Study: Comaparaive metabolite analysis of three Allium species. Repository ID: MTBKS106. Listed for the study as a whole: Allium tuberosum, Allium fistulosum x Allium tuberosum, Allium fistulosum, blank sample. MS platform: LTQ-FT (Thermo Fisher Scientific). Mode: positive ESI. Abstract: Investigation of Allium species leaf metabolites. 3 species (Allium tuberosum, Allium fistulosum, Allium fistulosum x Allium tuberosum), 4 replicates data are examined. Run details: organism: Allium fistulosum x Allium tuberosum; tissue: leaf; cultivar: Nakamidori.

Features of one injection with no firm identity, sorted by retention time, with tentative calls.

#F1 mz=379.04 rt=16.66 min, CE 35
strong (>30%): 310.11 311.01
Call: Likely inorganic or metal-containing ion. This scan alone may not settle the call. (p = 0.78)

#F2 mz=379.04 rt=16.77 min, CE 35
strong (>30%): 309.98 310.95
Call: Likely inorganic or metal-containing ion. This scan alone may not settle the call. (p = 0.78)

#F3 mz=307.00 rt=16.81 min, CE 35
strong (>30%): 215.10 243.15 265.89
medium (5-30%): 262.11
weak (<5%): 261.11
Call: Likely inorganic or metal-containing ion. This scan alone may not settle the call. (p = 0.78)

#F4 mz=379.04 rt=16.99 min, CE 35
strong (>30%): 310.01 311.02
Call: Likely inorganic or metal-containing ion. This scan alone may not settle the call. (p = 0.78)

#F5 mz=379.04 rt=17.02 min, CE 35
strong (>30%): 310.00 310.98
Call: Likely inorganic or metal-containing ion. This scan alone may not settle the call. (p = 0.78)

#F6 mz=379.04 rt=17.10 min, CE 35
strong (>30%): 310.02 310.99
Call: Likely inorganic or metal-containing ion. This scan alone may not settle the call. (p = 0.78)

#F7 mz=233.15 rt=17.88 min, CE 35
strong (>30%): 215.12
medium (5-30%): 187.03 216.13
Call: Composition C10H21N2O4+; not identified further. This scan alone may not settle the call.

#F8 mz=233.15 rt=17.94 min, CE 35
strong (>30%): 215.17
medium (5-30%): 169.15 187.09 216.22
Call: Composition C10H21N2O4+; not identified further. This scan alone may not settle the call.

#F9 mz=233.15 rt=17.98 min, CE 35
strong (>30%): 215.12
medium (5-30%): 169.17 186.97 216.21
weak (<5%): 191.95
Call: Composition C10H21N2O4+; not identified further. This scan alone may not settle the call.

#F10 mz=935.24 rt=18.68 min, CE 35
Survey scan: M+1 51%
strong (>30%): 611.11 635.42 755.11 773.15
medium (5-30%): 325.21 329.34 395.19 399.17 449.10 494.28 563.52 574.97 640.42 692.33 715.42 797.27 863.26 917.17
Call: Tentative composition C42H47O24+.

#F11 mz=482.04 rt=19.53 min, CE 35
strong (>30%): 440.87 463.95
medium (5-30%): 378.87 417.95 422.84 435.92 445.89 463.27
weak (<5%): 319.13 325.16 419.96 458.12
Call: Likely inorganic or metal-containing ion. (p = 0.65)

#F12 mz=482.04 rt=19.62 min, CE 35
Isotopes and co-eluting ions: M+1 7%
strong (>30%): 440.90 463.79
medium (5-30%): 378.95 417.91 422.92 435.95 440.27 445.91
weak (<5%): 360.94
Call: Likely inorganic or metal-containing ion. (p = 0.65)

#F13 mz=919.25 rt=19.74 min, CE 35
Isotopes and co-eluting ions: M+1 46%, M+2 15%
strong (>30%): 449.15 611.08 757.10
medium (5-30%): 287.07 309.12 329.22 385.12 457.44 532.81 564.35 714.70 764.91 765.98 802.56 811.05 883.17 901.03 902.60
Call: Tentative composition C42H47O23+. This scan alone may not settle the call.

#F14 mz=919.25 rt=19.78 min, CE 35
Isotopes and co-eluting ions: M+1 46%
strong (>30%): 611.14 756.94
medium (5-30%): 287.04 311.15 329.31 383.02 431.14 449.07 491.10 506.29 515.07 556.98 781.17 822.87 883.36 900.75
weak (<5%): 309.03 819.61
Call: Tentative composition C42H47O23+. This scan alone may not settle the call.

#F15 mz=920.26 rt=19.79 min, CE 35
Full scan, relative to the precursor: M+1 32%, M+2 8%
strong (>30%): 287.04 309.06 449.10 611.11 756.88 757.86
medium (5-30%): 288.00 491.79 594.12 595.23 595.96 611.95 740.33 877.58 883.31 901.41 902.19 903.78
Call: Tentative composition C42H47O23+. The selected precursor is its M+1 isotope peak.
